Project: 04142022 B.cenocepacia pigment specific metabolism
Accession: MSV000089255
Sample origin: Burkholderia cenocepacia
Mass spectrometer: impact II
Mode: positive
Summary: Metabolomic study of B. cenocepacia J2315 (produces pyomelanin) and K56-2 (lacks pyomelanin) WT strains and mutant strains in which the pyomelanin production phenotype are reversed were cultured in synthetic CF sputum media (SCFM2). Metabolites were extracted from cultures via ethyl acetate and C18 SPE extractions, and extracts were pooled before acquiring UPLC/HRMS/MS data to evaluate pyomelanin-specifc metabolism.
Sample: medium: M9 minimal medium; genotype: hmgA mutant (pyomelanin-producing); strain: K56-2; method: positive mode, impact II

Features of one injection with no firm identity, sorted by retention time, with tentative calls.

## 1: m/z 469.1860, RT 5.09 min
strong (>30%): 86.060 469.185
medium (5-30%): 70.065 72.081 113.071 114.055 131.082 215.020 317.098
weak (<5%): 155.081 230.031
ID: Low-mass fragments fit 114.055 C5H8NO2+, 113.071 C5H9N2O+, 86.060 C4H8NO+, 72.081 C4H10N+, 70.065 C4H8N+. Possible markers: 70.065 (proline immonium).

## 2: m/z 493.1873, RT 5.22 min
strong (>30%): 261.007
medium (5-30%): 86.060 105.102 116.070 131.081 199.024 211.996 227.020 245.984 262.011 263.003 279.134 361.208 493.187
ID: Low-mass fragments fit 116.070 C5H10NO2+, 105.102 C4H13N2O+, 86.060 C4H8NO+.

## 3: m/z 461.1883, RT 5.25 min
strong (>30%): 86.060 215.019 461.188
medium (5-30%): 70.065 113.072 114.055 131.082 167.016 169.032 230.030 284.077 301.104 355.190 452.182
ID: Low-mass fragments fit 114.055 C5H8NO2+, 113.072 C5H9N2O+, 86.060 C4H8NO+, 70.065 C4H8N+. Possible markers: 70.065 (proline immonium).

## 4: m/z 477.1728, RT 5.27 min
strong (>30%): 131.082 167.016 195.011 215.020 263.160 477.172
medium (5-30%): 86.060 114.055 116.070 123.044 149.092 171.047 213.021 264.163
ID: Low-mass fragments fit 116.070 C5H10NO2+, 114.055 C5H8NO2+, 86.060 C4H8NO+.

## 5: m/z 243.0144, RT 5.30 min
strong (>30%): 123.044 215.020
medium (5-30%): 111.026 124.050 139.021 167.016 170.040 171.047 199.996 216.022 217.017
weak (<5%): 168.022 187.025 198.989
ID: Mass differences fit CO to 215.020. Tentative formulas, best first: C10H11O3S2+ (85% of fragment height). The first would be C10H10O3S2 as [M+H]+. Assuming C10H11O3S2+: peaks explained: 215.020 C9H11O2S2+, 198.989 C8H7O2S2+, 187.025 C8H11OS2+, 171.047 C8H11O2S+, 167.016 C8H7O2S+, 139.021 C7H7OS+, 123.044 C7H7O2+, 111.026 C6H7S+.

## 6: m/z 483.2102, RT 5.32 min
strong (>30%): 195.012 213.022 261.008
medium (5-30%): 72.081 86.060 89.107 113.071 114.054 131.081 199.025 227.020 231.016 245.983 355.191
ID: Low-mass fragments fit 113.071 C5H9N2O+, 89.107 C4H13N2+, 86.060 C4H8NO+, 72.081 C4H10N+.

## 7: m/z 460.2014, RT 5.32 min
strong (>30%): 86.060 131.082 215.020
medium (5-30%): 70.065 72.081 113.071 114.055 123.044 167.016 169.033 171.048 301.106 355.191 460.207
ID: Low-mass fragments fit 114.055 C5H8NO2+, 113.071 C5H9N2O+, 86.060 C4H8NO+, 72.081 C4H10N+, 70.065 C4H8N+. Possible markers: 70.065 (proline immonium). Tentative formulas, best first: C22H30N5O4S+ (97% of fragment height).

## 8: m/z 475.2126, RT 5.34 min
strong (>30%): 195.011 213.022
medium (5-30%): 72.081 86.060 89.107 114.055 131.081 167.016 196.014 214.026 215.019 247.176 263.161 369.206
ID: Low-mass fragments fit 114.055 C5H8NO2+, 89.107 C4H13N2+, 86.060 C4H8NO+, 72.081 C4H10N+.

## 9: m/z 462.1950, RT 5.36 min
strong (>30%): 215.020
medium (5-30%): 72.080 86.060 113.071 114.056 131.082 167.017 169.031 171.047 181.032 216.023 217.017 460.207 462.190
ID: Low-mass fragments fit 114.056 C5H8NO2+, 113.071 C5H9N2O+, 86.060 C4H8NO+, 72.080 C4H10N+.

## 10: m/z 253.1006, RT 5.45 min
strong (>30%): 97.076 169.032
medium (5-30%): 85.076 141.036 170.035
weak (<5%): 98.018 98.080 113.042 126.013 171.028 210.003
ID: Tentative composition C12H17N2O2S+. Estimated probability 0.73.
Peak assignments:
169.032 C8H9O2S+ (loss of C4H8N2)
141.036 C7H9OS+ (loss of C5H8N2O)
97.076 C5H9N2+ (loss of C7H8O2S)
85.076 C4H9N2+ (loss of C8H8O2S)

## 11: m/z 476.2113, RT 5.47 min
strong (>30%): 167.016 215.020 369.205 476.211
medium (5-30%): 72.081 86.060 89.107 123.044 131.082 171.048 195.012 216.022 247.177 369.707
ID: Low-mass fragments fit 89.107 C4H13N2+, 86.060 C4H8NO+, 72.081 C4H10N+.

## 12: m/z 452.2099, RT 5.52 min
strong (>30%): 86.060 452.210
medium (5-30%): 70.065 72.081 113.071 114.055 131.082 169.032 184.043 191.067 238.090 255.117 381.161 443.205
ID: Low-mass fragments fit 114.055 C5H8NO2+, 113.071 C5H9N2O+, 86.060 C4H8NO+, 72.081 C4H10N+, 70.065 C4H8N+. Possible markers: 70.065 (proline immonium).

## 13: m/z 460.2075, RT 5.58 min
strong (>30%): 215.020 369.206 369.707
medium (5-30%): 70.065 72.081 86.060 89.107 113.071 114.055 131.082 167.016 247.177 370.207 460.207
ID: Low-mass fragments fit 114.055 C5H8NO2+, 113.071 C5H9N2O+, 89.107 C4H13N2+, 86.060 C4H8NO+, 72.081 C4H10N+, 70.065 C4H8N+.

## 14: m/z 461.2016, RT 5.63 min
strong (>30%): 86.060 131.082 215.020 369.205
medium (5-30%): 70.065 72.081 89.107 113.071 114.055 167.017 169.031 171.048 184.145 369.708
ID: Low-mass fragments fit 114.055 C5H8NO2+, 113.071 C5H9N2O+, 89.107 C4H13N2+, 86.060 C4H8NO+, 72.081 C4H10N+, 70.065 C4H8N+. Possible markers: 70.065 (proline immonium).

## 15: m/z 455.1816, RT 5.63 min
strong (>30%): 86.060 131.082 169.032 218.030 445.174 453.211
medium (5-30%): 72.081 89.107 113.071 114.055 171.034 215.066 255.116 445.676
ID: Low-mass fragments fit 114.055 C5H8NO2+, 113.071 C5H9N2O+, 89.107 C4H13N2+, 86.060 C4H8NO+, 72.081 C4H10N+.
